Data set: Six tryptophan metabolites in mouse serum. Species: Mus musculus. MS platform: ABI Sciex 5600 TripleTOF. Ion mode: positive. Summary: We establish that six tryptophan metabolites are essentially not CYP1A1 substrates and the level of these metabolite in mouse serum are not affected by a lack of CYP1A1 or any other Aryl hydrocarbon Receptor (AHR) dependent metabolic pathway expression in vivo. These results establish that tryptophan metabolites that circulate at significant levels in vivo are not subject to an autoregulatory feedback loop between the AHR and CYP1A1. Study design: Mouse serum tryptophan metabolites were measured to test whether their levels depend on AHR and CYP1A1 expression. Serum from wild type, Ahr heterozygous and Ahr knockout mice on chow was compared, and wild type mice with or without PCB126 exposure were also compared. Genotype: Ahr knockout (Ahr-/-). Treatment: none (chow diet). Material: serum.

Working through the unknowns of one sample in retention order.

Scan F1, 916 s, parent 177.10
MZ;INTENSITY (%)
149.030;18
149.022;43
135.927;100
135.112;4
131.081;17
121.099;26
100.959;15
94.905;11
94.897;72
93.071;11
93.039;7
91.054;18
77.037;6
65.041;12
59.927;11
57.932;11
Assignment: Small ions: 91.054 C7H7+. Formula: undetermined. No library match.

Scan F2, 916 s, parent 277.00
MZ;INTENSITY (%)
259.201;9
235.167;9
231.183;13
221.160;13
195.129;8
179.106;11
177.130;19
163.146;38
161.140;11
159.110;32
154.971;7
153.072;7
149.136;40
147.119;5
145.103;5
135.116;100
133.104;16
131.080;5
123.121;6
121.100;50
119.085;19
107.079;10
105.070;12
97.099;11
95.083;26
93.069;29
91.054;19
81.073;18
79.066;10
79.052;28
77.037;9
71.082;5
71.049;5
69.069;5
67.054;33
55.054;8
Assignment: Small ions: 91.054 C7H7+, 67.054 C5H7+, 55.054 C4H7+. Formula: undetermined. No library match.

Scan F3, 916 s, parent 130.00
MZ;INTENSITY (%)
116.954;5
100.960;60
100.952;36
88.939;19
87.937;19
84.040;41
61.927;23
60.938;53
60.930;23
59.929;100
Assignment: Likely inorganic or metal-containing ion. Confidence 0.80.

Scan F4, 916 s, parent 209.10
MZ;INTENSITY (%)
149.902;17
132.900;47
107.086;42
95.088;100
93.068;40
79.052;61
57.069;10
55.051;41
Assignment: Likely inorganic or metal-containing ion. This scan alone may not settle the call. Confidence 0.78.

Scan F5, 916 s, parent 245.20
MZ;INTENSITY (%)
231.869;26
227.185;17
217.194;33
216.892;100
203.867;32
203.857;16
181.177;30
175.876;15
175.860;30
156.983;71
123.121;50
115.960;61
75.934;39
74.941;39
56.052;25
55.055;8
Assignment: Likely inorganic or metal-containing ion. This scan alone may not settle the call. Confidence 0.78.

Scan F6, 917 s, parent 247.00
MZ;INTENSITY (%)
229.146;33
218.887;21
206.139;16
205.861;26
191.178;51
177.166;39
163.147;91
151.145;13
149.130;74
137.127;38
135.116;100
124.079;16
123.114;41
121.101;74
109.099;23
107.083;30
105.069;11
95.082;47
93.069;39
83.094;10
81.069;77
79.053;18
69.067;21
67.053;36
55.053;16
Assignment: Likely inorganic or metal-containing ion. This scan alone may not settle the call. Confidence 0.78.

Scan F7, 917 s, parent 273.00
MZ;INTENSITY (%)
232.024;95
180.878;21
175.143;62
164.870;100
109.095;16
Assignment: Likely inorganic or metal-containing ion. This scan alone may not settle the call. Confidence 0.78.

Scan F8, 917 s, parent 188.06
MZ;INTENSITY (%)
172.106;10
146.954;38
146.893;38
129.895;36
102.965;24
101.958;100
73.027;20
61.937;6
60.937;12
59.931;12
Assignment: Likely inorganic or metal-containing ion. Confidence 0.80.

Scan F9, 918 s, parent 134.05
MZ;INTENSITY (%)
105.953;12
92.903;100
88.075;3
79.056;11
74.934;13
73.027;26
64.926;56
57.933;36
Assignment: Likely inorganic or metal-containing ion. Confidence 0.80.

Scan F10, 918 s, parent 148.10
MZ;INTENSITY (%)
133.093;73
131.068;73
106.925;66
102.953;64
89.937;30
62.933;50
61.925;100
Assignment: Likely inorganic or metal-containing ion. This scan alone may not settle the call. Confidence 0.78.

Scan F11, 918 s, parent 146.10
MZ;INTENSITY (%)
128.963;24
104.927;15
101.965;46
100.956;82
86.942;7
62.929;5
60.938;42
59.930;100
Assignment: Likely inorganic or metal-containing ion. Confidence 0.80.

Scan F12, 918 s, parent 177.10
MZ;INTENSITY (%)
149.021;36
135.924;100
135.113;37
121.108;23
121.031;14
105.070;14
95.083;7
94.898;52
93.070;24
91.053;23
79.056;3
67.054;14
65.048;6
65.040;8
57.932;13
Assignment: Small ions: 93.070 C7H9+, 67.054 C5H7+. Formula: undetermined. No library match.

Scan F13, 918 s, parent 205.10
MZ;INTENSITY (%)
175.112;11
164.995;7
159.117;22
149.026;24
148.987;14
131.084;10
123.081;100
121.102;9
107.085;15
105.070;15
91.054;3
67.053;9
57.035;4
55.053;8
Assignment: Small ions: 105.070 C8H9+. Formula: undetermined. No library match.

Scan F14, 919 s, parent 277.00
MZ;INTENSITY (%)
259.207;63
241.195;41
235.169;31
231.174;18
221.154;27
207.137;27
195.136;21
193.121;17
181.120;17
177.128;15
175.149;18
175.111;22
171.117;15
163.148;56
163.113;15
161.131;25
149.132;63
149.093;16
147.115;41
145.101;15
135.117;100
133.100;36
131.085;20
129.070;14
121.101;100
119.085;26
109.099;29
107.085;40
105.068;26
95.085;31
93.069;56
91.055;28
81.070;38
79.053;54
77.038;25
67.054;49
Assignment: Small ions: 67.054 C5H7+. Formula: undetermined. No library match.

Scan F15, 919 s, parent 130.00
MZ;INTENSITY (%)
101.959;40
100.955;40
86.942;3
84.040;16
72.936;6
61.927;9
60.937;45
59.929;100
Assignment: Likely inorganic or metal-containing ion. Confidence 0.80.

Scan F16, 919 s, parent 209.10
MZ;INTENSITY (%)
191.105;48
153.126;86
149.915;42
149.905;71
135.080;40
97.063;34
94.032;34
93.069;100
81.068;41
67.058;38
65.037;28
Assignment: Likely inorganic or metal-containing ion. This scan alone may not settle the call. Confidence 0.78.
